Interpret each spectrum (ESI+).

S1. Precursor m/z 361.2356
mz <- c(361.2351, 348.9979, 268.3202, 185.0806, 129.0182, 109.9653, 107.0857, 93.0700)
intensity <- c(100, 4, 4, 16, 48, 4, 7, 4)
annotation <- c("precursor", NA, NA, "C9H13O4+", "C5H5O4+", NA, "C8H11+", "C7H9+")
Ion C20H34NaO4+, likely [M+Na]+ of C20H34O4; structure open. This scan alone may not settle the call. RT 6.8 min.
Candidates for C20H34O4 [M+Na]+, with the chance of each: aphidicolin, CC1(CO)C(O)CCC2(C)C1CCC1CC3CC12CCC3(O)CO, p=0.39; CC1CCC2C(C)(CO)C(O)CCC2(C)C12CCC1(CCOC1)O2, p=0.08; Kirenol, CC1(C(O)CO)C=C2CCC3C(C)(CO)CC(O)CC3(C)C2CC1, p=0.06; something else, p=0.47

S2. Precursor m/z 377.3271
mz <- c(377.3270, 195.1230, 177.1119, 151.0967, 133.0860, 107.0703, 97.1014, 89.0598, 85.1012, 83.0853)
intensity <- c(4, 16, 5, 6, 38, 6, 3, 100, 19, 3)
annotation <- c("precursor", "C8H19O5+", NA, "C6H15O4+", NA, "C4H11O3+", NA, NA, "C6H13+", NA)
[M+H]+ of C21H44O5; a weak lead is 2-[2-[2-(2-tridecoxyethoxy)ethoxy]ethoxy]ethanol, CCCCCCCCCCCCCOCCOCCOCCOCCO or something close to it. Likely class: Organooxygen compounds. RT 7.0 min.
Candidates for C21H44O5 [M+H]+, with the chance of each: 2-[2-[2-(2-tridecoxyethoxy)ethoxy]ethoxy]ethanol, CCCCCCCCCCCCCOCCOCCOCCOCCO, p=0.61; something else, p=0.39

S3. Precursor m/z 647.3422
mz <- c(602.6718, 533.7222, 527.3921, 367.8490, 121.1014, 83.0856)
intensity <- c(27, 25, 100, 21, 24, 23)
Fragments with one fitting formula: 83.0856 C6H11+. RT 7.0 min.

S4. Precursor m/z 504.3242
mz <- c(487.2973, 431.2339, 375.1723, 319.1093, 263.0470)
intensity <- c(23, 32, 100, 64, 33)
annotation <- c("C29H44O4P+", "C25H36O4P+", "C21H28O4P+", "C17H20O4P+", "C13H12O4P+")
Tentatively CC(C)(C)c1cc2c(c(C(C)(C)C)c1)OP(=O)(O)Oc1c(cc(C(C)(C)C)cc1C(C)(C)C)C2 (C29H43O4P, [M+NH4]+). RT 6.9 min.
Candidates for C29H43O4P [M+NH4]+, with the chance of each: CC(C)(C)c1cc2c(c(C(C)(C)C)c1)OP(=O)(O)Oc1c(cc(C(C)(C)C)cc1C(C)(C)C)C2, p=0.63; something else, p=0.37

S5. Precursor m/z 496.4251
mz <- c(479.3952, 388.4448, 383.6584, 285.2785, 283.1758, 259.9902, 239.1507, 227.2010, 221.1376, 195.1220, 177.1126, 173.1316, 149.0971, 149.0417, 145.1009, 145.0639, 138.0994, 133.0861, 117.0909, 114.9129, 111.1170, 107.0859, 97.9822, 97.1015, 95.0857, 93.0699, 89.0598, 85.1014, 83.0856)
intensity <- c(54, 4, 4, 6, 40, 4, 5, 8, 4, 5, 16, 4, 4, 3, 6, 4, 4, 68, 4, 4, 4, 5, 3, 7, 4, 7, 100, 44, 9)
Fragments with one fitting formula: 145.1009 C11H13+, 133.0861 C6H13O3+, 107.0859 C8H11+, 97.1015 C7H13+, 93.0699 C7H9+, 89.0598 C4H9O2+, 85.1014 C6H13+, 83.0856 C6H11+. Commonly read as 133.0861 (polyethylene glycol unit), 89.0598 (polyethylene glycol unit), though other structures fit. RT 6.8 min.

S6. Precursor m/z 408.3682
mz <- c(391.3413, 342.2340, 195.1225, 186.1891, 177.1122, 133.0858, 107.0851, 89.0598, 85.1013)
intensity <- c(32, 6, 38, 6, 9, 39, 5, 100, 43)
annotation <- c("C22H47O5+", NA, "C8H19O5+", NA, NA, NA, "C8H11+", NA, "C6H13+")
[M+NH4]+ of C22H46O5; a weak lead is 2-[2-[2-(2-tetradecoxyethoxy)ethoxy]ethoxy]ethanol, CCCCCCCCCCCCCCOCCOCCOCCOCCO or something close to it. Likely class: Organooxygen compounds. RT 6.8 min.
Candidates for C22H46O5 [M+NH4]+, with the chance of each: 2-[2-[2-(2-tetradecoxyethoxy)ethoxy]ethoxy]ethanol, CCCCCCCCCCCCCCOCCOCCOCCOCCO, p=0.67; something else, p=0.33

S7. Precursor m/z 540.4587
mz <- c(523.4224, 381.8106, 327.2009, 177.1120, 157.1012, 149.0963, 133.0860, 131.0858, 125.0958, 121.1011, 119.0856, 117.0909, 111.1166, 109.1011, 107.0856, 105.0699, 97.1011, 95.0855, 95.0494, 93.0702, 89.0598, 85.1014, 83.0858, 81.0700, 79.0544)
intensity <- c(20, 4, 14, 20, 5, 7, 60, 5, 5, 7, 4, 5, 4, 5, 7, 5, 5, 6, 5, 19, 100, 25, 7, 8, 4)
Fragments with one fitting formula: 149.0963 C10H13O+, 133.0860 C6H13O3+, 107.0856 C8H11+, 97.1011 C7H13+, 95.0855 C7H11+, 95.0494 C6H7O+, 93.0702 C7H9+, 89.0598 C4H9O2+, 85.1014 C6H13+, 83.0858 C6H11+, 81.0700 C6H9+. Commonly read as 133.0860 (polyethylene glycol unit), 89.0598 (polyethylene glycol unit), though other structures fit. RT 6.8 min.

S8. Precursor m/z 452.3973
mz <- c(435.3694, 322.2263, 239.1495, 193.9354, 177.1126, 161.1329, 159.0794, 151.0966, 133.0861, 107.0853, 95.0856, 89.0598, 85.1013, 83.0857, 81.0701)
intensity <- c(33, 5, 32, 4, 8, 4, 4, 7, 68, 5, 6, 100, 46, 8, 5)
annotation <- c("C24H51O6+", NA, "C10H23O6+", NA, NA, "C12H17+", NA, "C6H15O4+", NA, "C8H11+", "C7H11+", NA, "C6H13+", "C6H11+", "C6H9+")
[M+NH4]+ of C24H50O6; a weak lead is CCCCCCCCCCCCCCOCCOCCOCCOCCOCCO or something close to it. Likely class: Organooxygen compounds. RT 6.8 min.
Candidates for C24H50O6 [M+NH4]+, with the chance of each: CCCCCCCCCCCCCCOCCOCCOCCOCCOCCO, p=0.53; something else, p=0.47

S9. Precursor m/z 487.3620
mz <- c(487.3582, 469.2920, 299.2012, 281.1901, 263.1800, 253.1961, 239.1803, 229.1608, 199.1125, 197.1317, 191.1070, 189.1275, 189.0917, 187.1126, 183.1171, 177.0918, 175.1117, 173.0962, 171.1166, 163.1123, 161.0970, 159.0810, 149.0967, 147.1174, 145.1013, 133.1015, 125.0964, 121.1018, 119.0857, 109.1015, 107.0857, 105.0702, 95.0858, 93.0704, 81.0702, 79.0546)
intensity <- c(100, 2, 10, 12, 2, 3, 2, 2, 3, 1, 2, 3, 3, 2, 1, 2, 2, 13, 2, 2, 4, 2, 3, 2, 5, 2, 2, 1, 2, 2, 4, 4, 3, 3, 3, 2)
annotation <- c("precursor", NA, NA, NA, NA, NA, "C18H23+", NA, NA, "C15H17+", "C12H15O2+", "C13H17O+", NA, "C13H15O+", "C14H15+", "C11H13O2+", "C12H15O+", "C12H13O+", "C13H15+", "C11H15O+", "C11H13O+", "C11H11O+", "C10H13O+", "C11H15+", "C11H13+", "C10H13+", NA, NA, "C9H11+", "C8H13+", "C8H11+", "C8H9+", "C7H11+", "C7H9+", "C6H9+", "C6H7+")
Best ion formula, uncertain: C25H52NaO7+. Another ion of the same compound would help confirm this. RT 6.7 min.

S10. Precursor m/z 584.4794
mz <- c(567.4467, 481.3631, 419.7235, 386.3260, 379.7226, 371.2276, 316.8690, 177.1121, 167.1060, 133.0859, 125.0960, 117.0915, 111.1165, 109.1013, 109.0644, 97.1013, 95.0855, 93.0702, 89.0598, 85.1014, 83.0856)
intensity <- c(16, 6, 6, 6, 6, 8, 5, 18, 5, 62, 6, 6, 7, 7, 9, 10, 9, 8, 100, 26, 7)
Fragments with one fitting formula: 133.0859 C6H13O3+, 117.0915 C6H13O2+, 111.1165 C8H15+, 109.1013 C8H13+, 97.1013 C7H13+, 95.0855 C7H11+, 93.0702 C7H9+, 89.0598 C4H9O2+, 85.1014 C6H13+, 83.0856 C6H11+. Commonly read as 133.0859 (polyethylene glycol unit), 89.0598 (polyethylene glycol unit), though other structures fit. RT 6.8 min.

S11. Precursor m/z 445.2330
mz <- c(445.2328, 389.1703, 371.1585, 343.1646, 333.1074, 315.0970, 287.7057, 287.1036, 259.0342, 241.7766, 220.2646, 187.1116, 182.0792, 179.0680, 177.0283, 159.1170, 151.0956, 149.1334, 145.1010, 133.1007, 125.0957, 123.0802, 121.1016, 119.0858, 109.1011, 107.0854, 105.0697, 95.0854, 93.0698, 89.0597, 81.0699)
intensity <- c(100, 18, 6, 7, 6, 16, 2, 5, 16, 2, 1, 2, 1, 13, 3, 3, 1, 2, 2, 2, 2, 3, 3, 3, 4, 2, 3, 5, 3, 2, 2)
annotation <- c("precursor", "C16H31NaO7P+", "C16H29NaO6P+", "C15H29NaO5P+", "C12H23NaO7P+", "C12H21NaO6P+", NA, NA, "C8H13NaO6P+", NA, NA, "C13H15O+", NA, "C8H12NaO3+", "C4H11NaO4P+", "C12H15+", "C6H15O4+", "C11H17+", "C11H13+", "C10H13+", NA, NA, NA, "C9H11+", "C8H13+", "C8H11+", "C8H9+", "C7H11+", "C7H9+", "C4H9O2+", "C6H9+")
Tentatively dibutyl 2-dibutoxyphosphorylbutanedioate, CCCCOC(=O)CC(C(=O)OCCCC)P(=O)(OCCCC)OCCCC (C20H39O7P, [M+Na]+). Likely class: Organic phosphonic acids and derivatives. RT 6.8 min.
Candidates for C20H39O7P [M+Na]+, with the chance of each: dibutyl 2-dibutoxyphosphorylbutanedioate, CCCCOC(=O)CC(C(=O)OCCCC)P(=O)(OCCCC)OCCCC, p=0.50; CC(C)COC(=O)CC(C(=O)OCC(C)C)P(=O)(OCC(C)C)OCC(C)C (in silico), p=0.06; something else, p=0.44

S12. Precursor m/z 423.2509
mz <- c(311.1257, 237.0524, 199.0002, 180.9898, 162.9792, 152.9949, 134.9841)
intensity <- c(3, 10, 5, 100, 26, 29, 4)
annotation <- c(NA, "C8H14O6P+", "C4H8O7P+", "C4H6O6P+", "C4H4O5P+", "C3H6O5P+", NA)
Tentatively dibutyl 2-dibutoxyphosphorylbutanedioate, CCCCOC(=O)CC(C(=O)OCCCC)P(=O)(OCCCC)OCCCC (C20H39O7P, [M+H]+). Likely class: Organic phosphonic acids and derivatives. RT 6.8 min.
Candidates for C20H39O7P [M+H]+, with the chance of each: dibutyl 2-dibutoxyphosphorylbutanedioate, CCCCOC(=O)CC(C(=O)OCCCC)P(=O)(OCCCC)OCCCC, p=0.63; something else, p=0.37

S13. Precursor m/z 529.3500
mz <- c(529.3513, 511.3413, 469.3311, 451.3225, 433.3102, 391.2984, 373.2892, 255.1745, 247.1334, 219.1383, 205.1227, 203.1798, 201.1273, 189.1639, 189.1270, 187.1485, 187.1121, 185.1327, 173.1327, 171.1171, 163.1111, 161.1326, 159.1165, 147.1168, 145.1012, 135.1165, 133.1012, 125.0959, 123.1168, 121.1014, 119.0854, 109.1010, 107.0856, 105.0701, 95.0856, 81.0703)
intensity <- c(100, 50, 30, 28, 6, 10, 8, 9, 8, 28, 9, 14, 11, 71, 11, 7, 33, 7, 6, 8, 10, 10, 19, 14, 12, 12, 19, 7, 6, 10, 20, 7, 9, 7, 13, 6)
annotation <- c("precursor", "C30H48NaO5+", "C30H45O4+", "C30H43O3+", "C30H41O2+", NA, "C28H37+", "C18H23O+", "C15H19O3+", "C14H19O2+", "C13H17O2+", "C15H23+", "C14H17O+", "C14H21+", "C13H17O+", "C14H19+", "C13H15O+", "C14H17+", "C13H17+", "C13H15+", "C11H15O+", "C12H17+", "C12H15+", "C11H15+", "C11H13+", "C10H15+", "C10H13+", NA, "C9H15+", NA, "C9H11+", "C8H13+", "C8H11+", "C8H9+", "C7H11+", "C6H9+")
Best ion formula, uncertain: C30H50NaO6+. This scan alone may not settle the call. RT 6.9 min.

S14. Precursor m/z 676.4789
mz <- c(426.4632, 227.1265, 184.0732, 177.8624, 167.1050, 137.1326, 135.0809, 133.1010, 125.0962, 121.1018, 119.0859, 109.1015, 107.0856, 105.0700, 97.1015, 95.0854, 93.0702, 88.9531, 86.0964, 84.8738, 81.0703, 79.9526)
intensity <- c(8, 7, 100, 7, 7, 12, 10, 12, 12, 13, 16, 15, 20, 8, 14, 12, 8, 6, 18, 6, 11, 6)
Ranked ion formulas (unconfirmed): C39H66NO8+, score 0.76. Top candidate: [M+H]+ of C39H65NO8. Assuming C39H66NO8+: peaks explained: 137.1326 C10H17+, 133.1010 C10H13+, 119.0859 C9H11+, 109.1015 C8H13+, 107.0856 C8H11+, 105.0700 C8H9+, 97.1015 C7H13+, 95.0854 C7H11+, 93.0702 C7H9+, 86.0964 C5H12N+, 81.0703 C6H9+. RT 6.8 min.

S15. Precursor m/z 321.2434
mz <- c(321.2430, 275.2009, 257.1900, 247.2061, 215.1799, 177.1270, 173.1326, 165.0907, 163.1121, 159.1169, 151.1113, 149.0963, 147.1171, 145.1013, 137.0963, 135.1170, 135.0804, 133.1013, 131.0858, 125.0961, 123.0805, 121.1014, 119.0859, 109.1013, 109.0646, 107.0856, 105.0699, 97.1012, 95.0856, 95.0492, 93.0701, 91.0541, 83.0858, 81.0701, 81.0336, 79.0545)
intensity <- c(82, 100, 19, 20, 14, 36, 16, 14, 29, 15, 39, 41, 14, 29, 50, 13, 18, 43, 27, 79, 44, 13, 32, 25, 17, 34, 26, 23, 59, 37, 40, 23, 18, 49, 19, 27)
annotation <- c("precursor", "C18H27O2+", "C18H25O+", "C17H27O+", "C16H23+", "C12H17O+", "C13H17+", "C10H13O2+", "C11H15O+", "C12H15+", "C10H15O+", "C10H13O+", "C11H15+", "C11H13+", "C9H13O+", "C10H15+", NA, "C10H13+", "C10H11+", NA, NA, NA, "C9H11+", "C8H13+", "C7H9O+", "C8H11+", "C8H9+", "C7H13+", "C7H11+", "C6H7O+", "C7H9+", "C7H7+", "C6H11+", "C6H9+", "C5H5O+", "C6H7+")
Tentatively the lipid FA 18:4;O ethyl ester (C20H32O3, [M+H]+). RT 6.9 min.

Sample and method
Organism listed for the study: Homo sapiens
Instrument: Q Exactive
Preparation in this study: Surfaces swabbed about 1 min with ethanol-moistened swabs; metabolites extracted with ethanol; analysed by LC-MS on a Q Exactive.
Run details: extract: ethanol; material: surface swab; setting: house
Title: Homechem LCMS data
